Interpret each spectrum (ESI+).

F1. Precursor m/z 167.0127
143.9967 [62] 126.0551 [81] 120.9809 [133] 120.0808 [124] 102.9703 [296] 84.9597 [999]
Probably not a sample metabolite as such: calcium adduct ion, CaC5H7N2O2+. This scan alone may not settle the call. Retention time: 211 s.

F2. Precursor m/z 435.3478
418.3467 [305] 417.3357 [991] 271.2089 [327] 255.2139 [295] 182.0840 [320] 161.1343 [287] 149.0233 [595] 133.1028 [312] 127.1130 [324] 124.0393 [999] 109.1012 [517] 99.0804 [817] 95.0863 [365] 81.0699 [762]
Precursor loses H2O to 417.3357. Small ions: 109.1012 C8H13+, 95.0863 C7H11+, 81.0699 C6H9+. Retention time: 212 s.

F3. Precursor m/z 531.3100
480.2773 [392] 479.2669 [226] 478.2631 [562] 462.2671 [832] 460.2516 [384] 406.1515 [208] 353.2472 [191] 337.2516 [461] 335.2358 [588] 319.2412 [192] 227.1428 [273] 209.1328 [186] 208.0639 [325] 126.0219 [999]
Likely formula C26H43NO7S ([M+NH4]+, ion C26H47N2O7S+). Class: Steroids and steroid derivatives. This scan alone may not settle the call. Retention time: 212 s.
Peak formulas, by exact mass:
  126.0219 = C2H8NO3S+
  208.0639 = C7H14NO4S+
  227.1428 = C16H19O+
  460.2516 = C26H38NO4S+ loss of H9NO3
  478.2631 = C26H40NO5S+ loss of 2 H2O + NH3
Chance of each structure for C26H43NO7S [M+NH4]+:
  11% CC(CCC(=O)NCCS(=O)(=O)O)C1CCC2C3C(=O)C(O)C4CC(O)CCC4(C)C3CCC12C (in silico)
  11% 7-oxo-taurodeoxycholate, CC(CCC(=O)NCCS(=O)(=O)O)C1CCC2C3C(=O)CC4CC(O)CCC4(C)C3CC(O)C12C
  78% something else

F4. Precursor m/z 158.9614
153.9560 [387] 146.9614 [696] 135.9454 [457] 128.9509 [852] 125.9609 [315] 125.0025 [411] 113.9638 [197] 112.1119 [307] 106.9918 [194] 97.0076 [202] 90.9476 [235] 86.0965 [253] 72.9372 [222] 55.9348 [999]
Reads as inorganic or metal-containing ion. Retention time: 213 s.

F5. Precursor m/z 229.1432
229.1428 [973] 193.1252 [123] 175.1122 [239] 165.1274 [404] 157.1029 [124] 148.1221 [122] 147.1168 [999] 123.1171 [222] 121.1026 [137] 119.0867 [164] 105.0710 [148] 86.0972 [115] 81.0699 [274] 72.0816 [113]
Precursor loses 3 H2O to 175.1122, CH2O2 + H2O to 165.1274. Small ions: 123.1171 C9H15+, 86.0972 C5H12N+, 81.0699 C6H9+, 72.0816 C4H10N+. Retention time: 214 s.

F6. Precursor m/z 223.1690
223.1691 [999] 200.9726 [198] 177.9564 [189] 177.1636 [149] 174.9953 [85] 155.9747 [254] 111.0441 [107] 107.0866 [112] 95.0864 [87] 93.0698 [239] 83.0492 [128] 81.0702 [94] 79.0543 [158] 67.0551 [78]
Likely formula C14H22O2 ([M+H]+, ion C14H23O2+). Retention time: 214 s.
Peak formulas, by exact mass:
  67.0551 = C5H7+
  79.0543 = C6H7+
  81.0702 = C6H9+
  83.0492 = C5H7O+
  93.0698 = C7H9+
  95.0864 = C7H11+
  107.0866 = C8H11+
  111.0441 = C6H7O2+
  177.1636 = C13H21+ loss of CH2O2
  223.1691 = C14H23O2+ precursor

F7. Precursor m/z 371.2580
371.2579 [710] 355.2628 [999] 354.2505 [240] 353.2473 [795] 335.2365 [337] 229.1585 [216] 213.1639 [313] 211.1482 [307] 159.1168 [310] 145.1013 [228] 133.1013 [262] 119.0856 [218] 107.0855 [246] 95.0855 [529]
Composition C24H35O3+; not identified further. Possibly formed in the source. Retention time: 215 s.
Peak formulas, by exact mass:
  95.0855 = C7H11+
  107.0855 = C8H11+
  119.0856 = C9H11+
  133.1013 = C10H13+
  145.1013 = C11H13+
  159.1168 = C12H15+
  211.1482 = C16H19+
  213.1639 = C16H21+
  229.1585 = C16H21O+
  335.2365 = C24H31O+ loss of 2 H2O
  353.2473 = C24H33O2+ loss of H2O
  371.2579 = C24H35O3+ precursor

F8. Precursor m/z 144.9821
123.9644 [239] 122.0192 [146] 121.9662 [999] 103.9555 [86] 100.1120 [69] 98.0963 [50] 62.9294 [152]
Reads as inorganic or metal-containing ion. Retention time: 215 s.

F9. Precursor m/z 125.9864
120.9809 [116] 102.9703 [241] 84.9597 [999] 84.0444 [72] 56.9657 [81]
Probably not a sample metabolite as such: calcium adduct ion, CaC3H4NO2+. Retention time: 217 s.

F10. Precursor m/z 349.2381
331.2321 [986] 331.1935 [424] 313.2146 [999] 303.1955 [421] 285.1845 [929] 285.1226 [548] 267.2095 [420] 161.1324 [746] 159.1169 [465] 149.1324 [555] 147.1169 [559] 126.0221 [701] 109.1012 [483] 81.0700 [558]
Likely formula C21H32O4 ([M+H]+, ion C21H33O4+). Retention time: 217 s.
Peak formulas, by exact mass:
  81.0700 = C6H9+
  109.1012 = C8H13+
  147.1169 = C11H15+
  149.1324 = C11H17+
  159.1169 = C12H15+
  161.1324 = C12H17+
  267.2095 = C20H27+ loss of CH6O4
  285.1845 = C19H25O2+ loss of C2H8O2
  303.1955 = C19H27O3+ loss of C2H6O
  313.2146 = C21H29O2+ loss of 2 H2O
Chance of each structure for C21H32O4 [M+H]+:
  38% Alfadolone, CC12CC(=O)C3C(CCC4CC(O)CCC43C)C1CCC2C(=O)CO
  10% CC(=O)C1(O)CCC2C3CCC4CC(O)CCC4(C)C3C(=O)CC21C
  52% something else

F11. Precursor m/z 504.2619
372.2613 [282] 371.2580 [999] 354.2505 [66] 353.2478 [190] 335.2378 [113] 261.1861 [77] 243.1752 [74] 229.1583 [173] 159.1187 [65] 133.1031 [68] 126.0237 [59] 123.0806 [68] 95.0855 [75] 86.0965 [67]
Composition C24H42NO8S+; not identified further. Retention time: 218 s.

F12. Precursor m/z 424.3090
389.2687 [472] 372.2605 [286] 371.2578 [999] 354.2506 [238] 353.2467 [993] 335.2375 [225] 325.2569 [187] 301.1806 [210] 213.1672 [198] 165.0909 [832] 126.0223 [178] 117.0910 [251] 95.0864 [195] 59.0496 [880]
[M+NH4]+ of C24H38O5; probably 3-alpha-7-beta-12-keto, CC(CCC(=O)O)C1CCC2C3C(O)CC4CC(O)CCC4(C)C3CC(=O)C12C or a near isomer. Retention time: 218 s.
Peak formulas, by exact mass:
  59.0496 = C3H7O+
  95.0864 = C7H11+
  117.0910 = C6H13O2+
  165.0909 = C10H13O2+
  335.2375 = C24H31O+ loss of H11NO4
  353.2467 = C24H33O2+ loss of H9NO3
  371.2578 = C24H35O3+ loss of 2 H2O + NH3
  389.2687 = C24H37O4+ loss of H2O + NH3
Chance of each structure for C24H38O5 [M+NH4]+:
  40% 3-alpha-7-beta-12-keto, CC(CCC(=O)O)C1CCC2C3C(O)CC4CC(O)CCC4(C)C3CC(=O)C12C
  10% 3alpha,12beta-Dihydroxy-11-oxo-5beta-cholan-24-oic Acid, CC(CCC(=O)O)C1CCC2C3CCC4CC(O)CCC4(C)C3C(=O)C(O)C12C
  4% CC(CCC(=O)O)C1CCC2C3OC(=O)CC4CC(O)CCC4(C)C3CCC12C
  46% something else

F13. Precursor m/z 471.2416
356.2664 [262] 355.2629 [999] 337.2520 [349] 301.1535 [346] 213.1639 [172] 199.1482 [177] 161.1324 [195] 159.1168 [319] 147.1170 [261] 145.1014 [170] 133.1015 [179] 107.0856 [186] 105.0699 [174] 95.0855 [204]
Tentative composition C24H39O7S+. Class: Steroids and steroid derivatives. Retention time: 221 s.
Peak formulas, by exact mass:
  95.0855 = C7H11+
  105.0699 = C8H9+
  107.0856 = C8H11+
  133.1015 = C10H13+
  145.1014 = C11H13+
  147.1170 = C11H15+
  159.1168 = C12H15+
  161.1324 = C12H17+
  199.1482 = C15H19+
  213.1639 = C16H21+

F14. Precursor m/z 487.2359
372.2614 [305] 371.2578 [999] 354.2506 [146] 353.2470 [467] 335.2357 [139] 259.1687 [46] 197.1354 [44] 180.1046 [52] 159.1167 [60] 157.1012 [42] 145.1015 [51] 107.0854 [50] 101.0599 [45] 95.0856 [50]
Composition C24H39O8S+; not identified further. This scan alone may not settle the call. Some main peaks are unassigned, so the spectrum may be mixed. Retention time: 222 s.

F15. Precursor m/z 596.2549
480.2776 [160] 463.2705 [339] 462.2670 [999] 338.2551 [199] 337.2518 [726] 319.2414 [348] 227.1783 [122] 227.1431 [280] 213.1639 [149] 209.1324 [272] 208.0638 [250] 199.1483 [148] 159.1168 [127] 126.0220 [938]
Tentatively 3-Sulfocholyltaurine, CC(CCC(=O)NCCS(=O)(=O)O)C1CCC2C3C(O)CC4CC(OS(=O)(=O)O)CCC4(C)C3CC(O)C12C or a related isomer (C26H45NO10S2, [M+H]+). Retention time: 222 s.
Peak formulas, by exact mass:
  126.0220 = C2H8NO3S+
  159.1168 = C12H15+
  199.1483 = C15H19+
  208.0638 = C7H14NO4S+
  209.1324 = C16H17+
  213.1639 = C16H21+
  227.1431 = C16H19O+
  227.1783 = C17H23+
  319.2414 = C24H31+
  337.2518 = C24H33O+
  462.2670 = C22H40NO9+
  480.2776 = C22H42NO10+
Chance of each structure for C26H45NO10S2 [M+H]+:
  40% 3-Sulfocholyltaurine, CC(CCC(=O)NCCS(=O)(=O)O)C1CCC2C3C(O)CC4CC(OS(=O)(=O)O)CCC4(C)C3CC(O)C12C
  13% CC(CCC(=O)NCCS(=O)(=O)O)C1CCC2C3C(OS(=O)(=O)O)CC4CC(O)CCC4(C)C3CC(O)C12C
  6% CC(CCC(=O)NCCS(=O)(=O)O)C1CCC2C3C(OS(=O)(=O)O)C(O)C4CC(O)CCC4(C)C3CCC12C
  41% something else

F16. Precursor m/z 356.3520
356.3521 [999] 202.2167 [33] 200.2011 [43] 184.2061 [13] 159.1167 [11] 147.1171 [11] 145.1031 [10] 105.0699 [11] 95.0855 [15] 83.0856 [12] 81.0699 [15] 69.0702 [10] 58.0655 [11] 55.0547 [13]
Tentative composition C22H46NO2+. Retention time: 223 s.
Peak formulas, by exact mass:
  55.0547 = C4H7+
  58.0655 = C3H8N+
  69.0702 = C5H9+
  81.0699 = C6H9+
  83.0856 = C6H11+
  95.0855 = C7H11+
  105.0699 = C8H9+
  147.1171 = C11H15+
  184.2061 = C12H26N+
  200.2011 = C12H26NO+
  202.2167 = C12H28NO+
  356.3521 = C22H46NO2+ precursor

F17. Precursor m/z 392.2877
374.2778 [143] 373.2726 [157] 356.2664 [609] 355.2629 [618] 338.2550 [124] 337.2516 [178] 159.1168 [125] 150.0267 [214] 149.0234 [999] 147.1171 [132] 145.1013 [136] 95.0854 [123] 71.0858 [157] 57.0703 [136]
Composition C24H39O4+; not identified further. Class: Steroids and steroid derivatives. The selected precursor is its M+1 isotope peak. Retention time: 224 s.

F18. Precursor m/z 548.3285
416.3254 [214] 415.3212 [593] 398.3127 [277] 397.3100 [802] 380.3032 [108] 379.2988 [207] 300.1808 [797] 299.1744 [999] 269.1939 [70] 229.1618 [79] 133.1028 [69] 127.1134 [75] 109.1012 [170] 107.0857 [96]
Composition C27H50NO8S+; not identified further. This scan alone may not settle the call. Retention time: 224 s.

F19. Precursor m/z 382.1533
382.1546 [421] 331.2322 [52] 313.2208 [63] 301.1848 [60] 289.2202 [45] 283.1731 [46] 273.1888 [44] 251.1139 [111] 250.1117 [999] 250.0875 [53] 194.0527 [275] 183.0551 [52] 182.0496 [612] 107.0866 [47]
Likely CSc1nc(NCC=C(C)C)c2ncn(C3OC(CO)C(O)C3O)c2n1 (C16H23N5O4S, [M+H]+). Retention time: 225 s.
Peak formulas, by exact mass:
  107.0866 = C8H11+
  182.0496 = C6H8N5S+
  250.1117 = C11H16N5S+ from *n1cnc2c(NCC=C(C)C)nc(SC)nc21
  382.1546 = C16H24N5O4S+ precursor
Chance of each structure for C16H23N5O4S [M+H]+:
  72% CSc1nc(NCC=C(C)C)c2ncn(C3OC(CO)C(O)C3O)c2n1
  28% something else

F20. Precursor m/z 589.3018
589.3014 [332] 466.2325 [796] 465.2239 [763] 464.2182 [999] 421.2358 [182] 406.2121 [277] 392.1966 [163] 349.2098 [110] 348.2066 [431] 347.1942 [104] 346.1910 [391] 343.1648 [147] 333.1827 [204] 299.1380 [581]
Likely formula C33H40N4O6 ([M+H]+, ion C33H41N4O6+). Retention time: 226 s.
Peak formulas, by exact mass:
  299.1380 = C17H19N2O3+
  343.1648 = C19H23N2O4+
  346.1910 = C22H24N3O+
  348.2066 = C22H26N3O+
  392.1966 = C23H26N3O3+
  406.2121 = C24H28N3O3+
  464.2182 = C26H30N3O5+
  465.2239 = C26H31N3O5+•
  466.2325 = C26H32N3O5+
  589.3014 = C33H41N4O6+ precursor
Chance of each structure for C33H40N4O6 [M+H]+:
  13% CC=C1C(=CC2=NC(=Cc3[nH]c(CC4NC(=O)C(CC)=C4C)c(C)c3CCC(=O)O)C(CCC(=O)O)=C2C)NC(=O)C1C (in silico)
  87% something else

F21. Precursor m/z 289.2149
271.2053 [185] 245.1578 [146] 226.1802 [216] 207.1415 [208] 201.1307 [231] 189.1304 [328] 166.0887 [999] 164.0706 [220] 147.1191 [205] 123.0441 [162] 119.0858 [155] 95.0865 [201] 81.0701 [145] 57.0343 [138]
Tentative composition C19H29O2+. Possibly formed in the source. Some main peaks are unassigned, so the spectrum may be mixed. Retention time: 227 s.

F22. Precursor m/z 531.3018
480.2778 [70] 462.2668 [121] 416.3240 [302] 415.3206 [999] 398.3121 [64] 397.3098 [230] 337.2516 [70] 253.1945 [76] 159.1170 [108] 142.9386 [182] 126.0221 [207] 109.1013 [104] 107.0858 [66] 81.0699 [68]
Small ions: 159.1170 C12H15+, 109.1013 C8H13+, 107.0858 C8H11+, 81.0699 C6H9+. Retention time: 228 s.

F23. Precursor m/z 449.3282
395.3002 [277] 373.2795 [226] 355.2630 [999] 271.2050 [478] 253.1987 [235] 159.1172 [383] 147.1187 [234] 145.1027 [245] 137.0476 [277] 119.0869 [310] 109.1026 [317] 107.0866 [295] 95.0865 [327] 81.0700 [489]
Composition C27H45O5+; not identified further. This scan alone may not settle the call. Retention time: 228 s.
Peak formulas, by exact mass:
  81.0700 = C6H9+
  95.0865 = C7H11+
  107.0866 = C8H11+
  159.1172 = C12H15+
  271.2050 = C19H27O+
  355.2630 = C24H35O2+ loss of C3H10O3

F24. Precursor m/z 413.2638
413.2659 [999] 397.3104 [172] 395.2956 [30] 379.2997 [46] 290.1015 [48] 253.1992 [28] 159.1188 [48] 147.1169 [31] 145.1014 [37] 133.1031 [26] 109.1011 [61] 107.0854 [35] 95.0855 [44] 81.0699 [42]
Small ions: 147.1169 C11H15+, 145.1014 C11H13+, 109.1011 C8H13+, 107.0854 C8H11+, 95.0855 C7H11+, 81.0699 C6H9+. Retention time: 228 s.

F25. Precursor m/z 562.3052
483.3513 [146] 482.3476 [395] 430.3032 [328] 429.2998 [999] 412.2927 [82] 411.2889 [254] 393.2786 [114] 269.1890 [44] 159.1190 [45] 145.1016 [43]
Tentative composition C27H48NO9S+. Retention time: 229 s.

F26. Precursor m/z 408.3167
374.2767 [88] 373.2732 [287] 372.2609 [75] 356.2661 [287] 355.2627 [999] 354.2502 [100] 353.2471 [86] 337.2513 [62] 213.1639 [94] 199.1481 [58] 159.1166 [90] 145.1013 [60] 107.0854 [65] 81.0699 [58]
Small ions: 159.1166 C12H15+, 145.1013 C11H13+, 107.0854 C8H11+, 81.0699 C6H9+. Retention time: 229 s.

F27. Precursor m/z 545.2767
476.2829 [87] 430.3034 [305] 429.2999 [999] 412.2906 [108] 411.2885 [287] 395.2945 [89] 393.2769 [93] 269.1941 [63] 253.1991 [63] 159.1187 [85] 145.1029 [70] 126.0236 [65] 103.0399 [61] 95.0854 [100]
Small ions: 103.0399 C4H7O3+, 95.0854 C7H11+. Retention time: 229 s.

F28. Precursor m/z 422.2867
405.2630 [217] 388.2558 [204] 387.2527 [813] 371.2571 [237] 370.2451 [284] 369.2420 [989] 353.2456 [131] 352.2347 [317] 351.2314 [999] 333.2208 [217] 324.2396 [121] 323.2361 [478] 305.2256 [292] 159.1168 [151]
Tentatively 3a-7,12-diketo-cholanic-acid, CC(CCC(=O)O)C1CCC2C3C(=O)CC4CC(O)CCC4(C)C3CC(=O)C12C or a related isomer (C24H36O5, [M+NH4]+). Class: Steroids and steroid derivatives. This scan alone may not settle the call. Retention time: 230 s.
Peak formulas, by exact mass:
  159.1168 = C12H15+
  305.2256 = C23H29+
  323.2361 = C23H31O+ loss of CH9NO4
  333.2208 = C24H29O+ loss of H11NO4
  351.2314 = C24H31O2+ loss of H9NO3
  369.2420 = C24H33O3+ loss of 2 H2O + NH3
  387.2527 = C24H35O4+ loss of H2O + NH3
  405.2630 = C24H37O5+ loss of NH3
Chance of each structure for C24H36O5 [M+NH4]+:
  38% 3a-7,12-diketo-cholanic-acid, CC(CCC(=O)O)C1CCC2C3C(=O)CC4CC(O)CCC4(C)C3CC(=O)C12C
  62% something else

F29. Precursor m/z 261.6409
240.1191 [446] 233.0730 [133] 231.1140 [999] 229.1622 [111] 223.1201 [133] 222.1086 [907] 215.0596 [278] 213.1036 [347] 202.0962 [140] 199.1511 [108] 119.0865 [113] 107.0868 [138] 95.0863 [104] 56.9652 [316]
Not annotated. Retention time: 231 s.

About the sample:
Organism: Mus musculus
Instrument: Q-Exactive
Study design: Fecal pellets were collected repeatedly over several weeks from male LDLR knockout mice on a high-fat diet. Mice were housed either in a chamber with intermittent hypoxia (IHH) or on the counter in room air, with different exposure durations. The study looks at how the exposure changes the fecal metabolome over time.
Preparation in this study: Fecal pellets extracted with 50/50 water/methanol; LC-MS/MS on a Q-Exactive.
Latitude and longitude as deposited: 32.84 N, 117.26 W
Dose: 8 weeks
Medium: high-fat diet
Treatment: room air control
Material: feces
Setting: On counter
Extract: 50/50 water/methanol
Cage: 4
Time: collection 7
Genotype: LDLR knockout
Study: Mouse Fecal Metabolites
